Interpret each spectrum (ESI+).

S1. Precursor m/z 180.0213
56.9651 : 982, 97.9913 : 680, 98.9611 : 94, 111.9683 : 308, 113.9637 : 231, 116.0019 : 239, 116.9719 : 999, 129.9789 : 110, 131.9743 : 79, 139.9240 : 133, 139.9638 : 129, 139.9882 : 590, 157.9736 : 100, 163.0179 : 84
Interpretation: Reads as inorganic or metal-containing ion. This scan alone may not settle the call. Confidence 0.78. RT 801 s.

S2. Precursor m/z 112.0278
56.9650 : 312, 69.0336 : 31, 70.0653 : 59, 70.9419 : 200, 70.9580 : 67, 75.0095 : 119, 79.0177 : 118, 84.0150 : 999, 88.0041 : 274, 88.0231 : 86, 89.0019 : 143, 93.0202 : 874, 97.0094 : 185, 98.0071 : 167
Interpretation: No formula scored well. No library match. RT 821 s.

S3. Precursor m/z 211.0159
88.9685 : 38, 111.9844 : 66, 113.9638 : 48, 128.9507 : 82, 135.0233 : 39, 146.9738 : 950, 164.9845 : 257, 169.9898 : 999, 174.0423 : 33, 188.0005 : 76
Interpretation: Reads as inorganic or metal-containing ion. This scan alone may not settle the call. Confidence 0.78. RT 827 s.

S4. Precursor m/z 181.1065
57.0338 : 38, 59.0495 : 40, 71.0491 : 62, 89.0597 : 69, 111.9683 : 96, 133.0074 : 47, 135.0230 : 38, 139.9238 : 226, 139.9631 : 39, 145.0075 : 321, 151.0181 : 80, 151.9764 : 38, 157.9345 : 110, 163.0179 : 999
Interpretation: Ion formula probably C7H17O5+. The call may need more than this one scan. Some main peaks are unassigned, so the spectrum may be mixed. RT 887 s.

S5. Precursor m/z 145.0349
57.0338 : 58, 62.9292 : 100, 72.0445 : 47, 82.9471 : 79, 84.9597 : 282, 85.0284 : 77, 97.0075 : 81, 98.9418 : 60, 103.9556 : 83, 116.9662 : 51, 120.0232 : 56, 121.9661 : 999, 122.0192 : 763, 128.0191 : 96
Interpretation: No formula scored well. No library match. RT 895 s.

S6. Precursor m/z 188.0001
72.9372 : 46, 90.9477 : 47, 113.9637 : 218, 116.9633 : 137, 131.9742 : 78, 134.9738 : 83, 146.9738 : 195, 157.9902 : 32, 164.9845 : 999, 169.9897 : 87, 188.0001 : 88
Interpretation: Reads as inorganic or metal-containing ion. Confidence 0.80. RT 900 s.

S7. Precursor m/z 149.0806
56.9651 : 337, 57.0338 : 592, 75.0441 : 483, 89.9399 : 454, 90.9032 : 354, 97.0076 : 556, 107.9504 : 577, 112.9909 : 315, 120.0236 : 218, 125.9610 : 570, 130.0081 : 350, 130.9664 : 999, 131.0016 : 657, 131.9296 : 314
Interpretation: Ion formula probably C6H13O4+. Some main peaks are unassigned, so the spectrum may be mixed. RT 900 s.

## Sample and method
Source: Felis margarita
Mass spectrometer: Q Exactive
Study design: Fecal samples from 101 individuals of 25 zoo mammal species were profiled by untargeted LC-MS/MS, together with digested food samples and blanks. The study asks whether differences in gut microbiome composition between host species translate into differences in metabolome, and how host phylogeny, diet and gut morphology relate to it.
Method: LC-MS/MS, Q Exactive, DDA
Material: feces
Extract: 50% methanol
Project: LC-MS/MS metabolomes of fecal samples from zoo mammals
